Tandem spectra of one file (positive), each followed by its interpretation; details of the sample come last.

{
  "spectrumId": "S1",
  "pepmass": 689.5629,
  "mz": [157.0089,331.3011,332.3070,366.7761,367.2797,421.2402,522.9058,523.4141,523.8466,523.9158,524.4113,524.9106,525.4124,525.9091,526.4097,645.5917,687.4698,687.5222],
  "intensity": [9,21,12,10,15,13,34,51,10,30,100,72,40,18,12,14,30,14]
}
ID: Not annotated. Elutes at 632 s.

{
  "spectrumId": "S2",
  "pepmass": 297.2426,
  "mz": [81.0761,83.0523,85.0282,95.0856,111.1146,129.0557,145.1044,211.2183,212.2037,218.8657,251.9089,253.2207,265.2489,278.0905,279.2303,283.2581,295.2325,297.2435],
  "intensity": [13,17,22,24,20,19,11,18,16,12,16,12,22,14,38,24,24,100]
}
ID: Tentative composition C18H33O3+. Much of the strong signal is not assigned to this ion. Elutes at 558 s.

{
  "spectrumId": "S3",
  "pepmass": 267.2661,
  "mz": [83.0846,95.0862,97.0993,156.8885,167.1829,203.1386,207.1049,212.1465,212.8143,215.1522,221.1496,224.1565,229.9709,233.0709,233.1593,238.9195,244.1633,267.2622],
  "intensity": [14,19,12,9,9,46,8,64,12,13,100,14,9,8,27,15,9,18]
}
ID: Low-mass fragments fit 83.0846 C6H11+. Elutes at 620 s.

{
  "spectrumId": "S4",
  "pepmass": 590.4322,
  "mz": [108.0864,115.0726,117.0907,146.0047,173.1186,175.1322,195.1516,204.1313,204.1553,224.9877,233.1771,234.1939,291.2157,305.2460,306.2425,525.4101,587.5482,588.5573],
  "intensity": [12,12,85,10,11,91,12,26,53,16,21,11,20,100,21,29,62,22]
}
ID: Unassigned. Elutes at 595 s.

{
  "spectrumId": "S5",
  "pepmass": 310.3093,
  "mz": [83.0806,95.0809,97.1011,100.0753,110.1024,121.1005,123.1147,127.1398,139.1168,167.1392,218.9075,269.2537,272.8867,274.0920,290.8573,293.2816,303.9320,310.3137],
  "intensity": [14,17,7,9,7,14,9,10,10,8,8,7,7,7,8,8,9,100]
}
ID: Losses from the precursor: NH3 to 293.2816. Low-mass fragments fit 97.1011 C7H13+. Elutes at 623 s.

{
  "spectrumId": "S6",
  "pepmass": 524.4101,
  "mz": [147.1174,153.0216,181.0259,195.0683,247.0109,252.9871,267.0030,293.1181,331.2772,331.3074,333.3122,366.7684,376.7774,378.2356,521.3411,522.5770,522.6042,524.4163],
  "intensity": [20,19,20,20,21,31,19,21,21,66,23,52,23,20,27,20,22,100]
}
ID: Low-mass fragments fit 147.1174 C11H15+. Elutes at 641 s.

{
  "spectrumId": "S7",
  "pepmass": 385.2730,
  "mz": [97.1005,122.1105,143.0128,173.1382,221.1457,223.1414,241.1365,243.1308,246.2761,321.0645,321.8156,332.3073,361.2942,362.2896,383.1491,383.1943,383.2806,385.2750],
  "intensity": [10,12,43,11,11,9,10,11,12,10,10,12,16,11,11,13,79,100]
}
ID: Low-mass fragments fit 173.1382 C7H17N4O+, 97.1005 C7H13+. Elutes at 581 s.

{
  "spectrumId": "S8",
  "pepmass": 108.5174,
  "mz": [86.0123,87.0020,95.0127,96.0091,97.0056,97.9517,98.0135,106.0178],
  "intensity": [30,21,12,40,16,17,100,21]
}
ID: No annotation. Elutes at 604 s.

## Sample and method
Mass spectrometer: maXis
Run type: blank
Study: CalTech murine model autism study
